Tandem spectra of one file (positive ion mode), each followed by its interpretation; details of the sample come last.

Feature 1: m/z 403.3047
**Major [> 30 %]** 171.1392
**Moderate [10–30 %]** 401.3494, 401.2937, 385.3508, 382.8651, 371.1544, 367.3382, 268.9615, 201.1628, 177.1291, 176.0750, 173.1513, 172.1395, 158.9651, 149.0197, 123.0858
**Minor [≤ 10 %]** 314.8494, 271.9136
Tentative composition C22H43O6+. Some main peaks are unassigned, so the spectrum may be mixed. Retention time: 7.7 min.

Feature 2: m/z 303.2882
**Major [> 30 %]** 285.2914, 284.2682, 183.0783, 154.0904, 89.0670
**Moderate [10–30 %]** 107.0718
Tentative composition C18H39O3+. This scan alone may not settle the call. Some main peaks are unassigned, so the spectrum may be mixed. Retention time: 7.7 min.

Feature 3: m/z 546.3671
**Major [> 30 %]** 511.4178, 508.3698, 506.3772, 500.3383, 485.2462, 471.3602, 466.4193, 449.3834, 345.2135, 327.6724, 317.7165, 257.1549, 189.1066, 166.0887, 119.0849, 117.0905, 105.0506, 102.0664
Tentative composition C25H56NO9S+. This scan alone may not settle the call. Retention time: 7.7 min.

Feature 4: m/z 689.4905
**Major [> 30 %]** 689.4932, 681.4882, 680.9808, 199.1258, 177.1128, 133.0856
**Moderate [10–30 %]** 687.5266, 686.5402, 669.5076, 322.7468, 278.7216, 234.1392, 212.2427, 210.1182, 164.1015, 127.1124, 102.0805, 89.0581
Tentative composition C39H70NaO8+. The call may need more than this one scan. Some main peaks are unassigned, so the spectrum may be mixed. Retention time: 7.8 min.

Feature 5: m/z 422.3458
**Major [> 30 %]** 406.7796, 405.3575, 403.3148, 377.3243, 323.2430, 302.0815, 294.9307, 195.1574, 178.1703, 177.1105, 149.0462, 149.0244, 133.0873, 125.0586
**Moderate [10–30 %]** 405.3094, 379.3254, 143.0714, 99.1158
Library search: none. Formula: undetermined. Precursor loses CH3NO to 377.3243. Small ions: 99.1158 C7H15+. Retention time: 7.8 min.

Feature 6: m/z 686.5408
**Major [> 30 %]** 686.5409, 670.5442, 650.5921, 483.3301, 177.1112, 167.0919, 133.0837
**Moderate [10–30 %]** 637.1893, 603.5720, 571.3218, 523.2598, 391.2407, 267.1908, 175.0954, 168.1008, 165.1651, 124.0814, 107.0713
Tentative composition C35H76NO11+. This scan alone may not settle the call. Some main peaks are unassigned, so the spectrum may be mixed. Retention time: 7.8 min.

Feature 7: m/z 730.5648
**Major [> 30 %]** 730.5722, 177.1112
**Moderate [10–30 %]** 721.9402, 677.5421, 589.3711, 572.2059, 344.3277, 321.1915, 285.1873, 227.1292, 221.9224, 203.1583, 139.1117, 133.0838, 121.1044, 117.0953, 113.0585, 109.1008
Tentative composition C37H80NO12+. This scan alone may not settle the call. Retention time: 7.8 min.

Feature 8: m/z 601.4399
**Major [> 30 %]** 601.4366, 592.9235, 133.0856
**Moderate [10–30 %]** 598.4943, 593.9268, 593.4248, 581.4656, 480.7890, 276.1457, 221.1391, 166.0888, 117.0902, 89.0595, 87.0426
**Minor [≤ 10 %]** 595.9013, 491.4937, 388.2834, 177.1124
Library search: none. Formula: undetermined. Small ions: 89.0595 C4H9O2+, 87.0426 C4H7O2+. Retention time: 7.9 min.

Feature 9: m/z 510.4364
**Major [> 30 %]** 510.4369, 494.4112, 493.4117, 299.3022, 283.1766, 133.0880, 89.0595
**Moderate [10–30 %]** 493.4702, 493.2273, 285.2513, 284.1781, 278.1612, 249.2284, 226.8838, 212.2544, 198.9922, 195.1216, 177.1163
The ion is C27H60NO7+. This scan alone may not settle the call. Retention time: 7.9 min.

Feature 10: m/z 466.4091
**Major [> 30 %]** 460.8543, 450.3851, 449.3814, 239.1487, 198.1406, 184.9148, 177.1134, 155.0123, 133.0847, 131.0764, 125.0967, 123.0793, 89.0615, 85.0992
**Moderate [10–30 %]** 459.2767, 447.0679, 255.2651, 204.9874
Tentative composition C25H56NO6+. This scan alone may not settle the call. Some main peaks are unassigned, so the spectrum may be mixed. Retention time: 8.0 min.

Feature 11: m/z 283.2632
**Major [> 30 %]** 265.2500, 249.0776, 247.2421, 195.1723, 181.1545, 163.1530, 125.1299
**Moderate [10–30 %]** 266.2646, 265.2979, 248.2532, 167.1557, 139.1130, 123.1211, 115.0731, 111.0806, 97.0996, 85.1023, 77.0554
The ion is C18H35O2+. Some main peaks are unassigned, so the spectrum may be mixed. Retention time: 8.0 min.

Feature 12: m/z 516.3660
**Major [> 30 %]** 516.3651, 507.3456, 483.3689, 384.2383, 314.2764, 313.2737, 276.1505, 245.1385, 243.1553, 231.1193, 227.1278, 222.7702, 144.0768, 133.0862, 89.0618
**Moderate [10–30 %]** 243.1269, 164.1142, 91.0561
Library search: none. Formula: undetermined. Retention time: 8.0 min.

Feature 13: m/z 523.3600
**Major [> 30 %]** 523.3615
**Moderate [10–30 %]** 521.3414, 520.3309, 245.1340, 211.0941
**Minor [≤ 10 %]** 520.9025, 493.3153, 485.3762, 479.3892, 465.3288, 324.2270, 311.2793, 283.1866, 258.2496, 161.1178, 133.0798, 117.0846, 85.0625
The ion is C28H52NaO7+. This ion alone may not settle the call. Retention time: 8.0 min.

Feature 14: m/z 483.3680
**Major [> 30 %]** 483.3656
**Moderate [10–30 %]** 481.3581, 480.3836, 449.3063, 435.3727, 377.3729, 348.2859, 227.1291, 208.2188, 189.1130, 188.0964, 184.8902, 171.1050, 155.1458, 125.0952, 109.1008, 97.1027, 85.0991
Tentative composition C28H51O6+. Possibly formed in the source. Retention time: 8.1 min.

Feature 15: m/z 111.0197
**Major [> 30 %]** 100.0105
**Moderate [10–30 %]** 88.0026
Tentative composition C2H8O3P+. This scan alone may not settle the call. Retention time: 8.1 min.

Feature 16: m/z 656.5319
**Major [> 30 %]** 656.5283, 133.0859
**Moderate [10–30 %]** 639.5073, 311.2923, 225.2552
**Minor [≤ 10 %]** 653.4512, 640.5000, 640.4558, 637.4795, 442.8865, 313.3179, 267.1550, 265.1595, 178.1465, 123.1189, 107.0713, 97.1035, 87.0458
Tentative composition C34H74NO10+. Retention time: 8.1 min.

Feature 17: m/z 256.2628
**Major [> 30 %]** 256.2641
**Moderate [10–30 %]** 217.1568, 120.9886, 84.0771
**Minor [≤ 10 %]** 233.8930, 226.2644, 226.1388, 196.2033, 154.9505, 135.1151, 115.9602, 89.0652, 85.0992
Tentative composition C16H34NO+. This scan alone may not settle the call. Retention time: 8.2 min.

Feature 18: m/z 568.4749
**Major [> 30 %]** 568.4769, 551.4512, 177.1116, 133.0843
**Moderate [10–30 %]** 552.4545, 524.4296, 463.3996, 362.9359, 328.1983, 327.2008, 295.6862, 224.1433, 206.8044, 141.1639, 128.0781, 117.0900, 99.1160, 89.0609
The ion is C30H66NO8+. This scan alone may not settle the call. Retention time: 8.2 min.

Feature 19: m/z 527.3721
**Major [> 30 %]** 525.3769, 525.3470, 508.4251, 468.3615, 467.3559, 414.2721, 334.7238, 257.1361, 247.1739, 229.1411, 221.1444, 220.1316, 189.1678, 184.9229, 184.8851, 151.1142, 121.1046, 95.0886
Tentative composition C33H51O5+. Some main peaks are unassigned, so the spectrum may be mixed. Retention time: 8.2 min.

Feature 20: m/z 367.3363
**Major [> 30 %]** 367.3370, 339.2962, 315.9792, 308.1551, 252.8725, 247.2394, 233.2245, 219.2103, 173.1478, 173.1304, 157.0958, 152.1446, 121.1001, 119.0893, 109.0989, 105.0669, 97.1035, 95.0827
Tentative composition C27H43+. Some main peaks are unassigned, so the spectrum may be mixed. Retention time: 8.2 min.

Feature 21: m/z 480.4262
**Major [> 30 %]** 463.3989 [C26H55O6+ (loss of NH3)], 239.1504 [C10H23O6+], 89.0597
**Moderate [10–30 %]** 480.4262 [precursor], 465.4062, 464.4025, 177.1055, 133.0853
**Minor [≤ 10 %]** 463.7180, 461.1060, 413.1115, 390.9045, 335.9250, 225.2547, 223.1266, 169.1929, 117.0868, 113.1326 [C8H17+]
Tentative composition C26H58NO6+. Estimated probability 0.58. Retention time: 8.3 min.

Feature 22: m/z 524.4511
**Major [> 30 %]** 524.4505 [precursor], 508.4229 [C27H58NO7+ (loss of CH4)], 507.4256 [C28H59O7+ (loss of NH3)]
**Moderate [10–30 %]** 509.4293, 509.3973, 357.3220, 348.0934, 284.2617, 269.2911, 193.0887, 177.1125, 140.9562, 139.1447, 133.0869, 114.1371, 89.0602
**Minor [≤ 10 %]** 271.1570, 223.1859
Tentative composition C28H62NO7+. This scan alone may not settle the call. Estimated probability 0.74. Retention time: 8.3 min.

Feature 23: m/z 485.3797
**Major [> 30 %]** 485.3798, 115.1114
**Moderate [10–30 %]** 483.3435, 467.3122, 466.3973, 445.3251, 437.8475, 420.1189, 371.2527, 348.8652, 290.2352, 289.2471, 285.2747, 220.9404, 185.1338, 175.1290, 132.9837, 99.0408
The ion is C26H54NaO6+. This ion alone may not settle the call. Some main peaks are unassigned, so the spectrum may be mixed. Retention time: 8.3 min.

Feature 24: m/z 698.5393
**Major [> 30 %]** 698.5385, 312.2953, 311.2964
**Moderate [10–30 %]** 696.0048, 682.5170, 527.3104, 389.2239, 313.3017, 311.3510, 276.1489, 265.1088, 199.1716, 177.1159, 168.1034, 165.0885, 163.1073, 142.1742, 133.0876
Tentative composition C36H76NO11+. This scan alone may not settle the call. Retention time: 8.4 min.

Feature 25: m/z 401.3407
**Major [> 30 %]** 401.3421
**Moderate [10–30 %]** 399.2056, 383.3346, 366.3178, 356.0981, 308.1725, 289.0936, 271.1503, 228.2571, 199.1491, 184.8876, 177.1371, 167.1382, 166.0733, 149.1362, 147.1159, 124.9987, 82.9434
Tentative composition C27H45O2+. Some main peaks are unassigned, so the spectrum may be mixed. Retention time: 8.4 min.

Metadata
Source: Homo sapiens
MS platform: maXis
Study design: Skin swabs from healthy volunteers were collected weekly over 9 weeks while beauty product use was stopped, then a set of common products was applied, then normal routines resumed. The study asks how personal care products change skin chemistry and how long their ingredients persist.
This injection: time: week 9; clinical group: healthy; treatment: personal products resumed; material: skin swab, Foot; method: C18 positive ESI, maXis Q-TOF
Dataset: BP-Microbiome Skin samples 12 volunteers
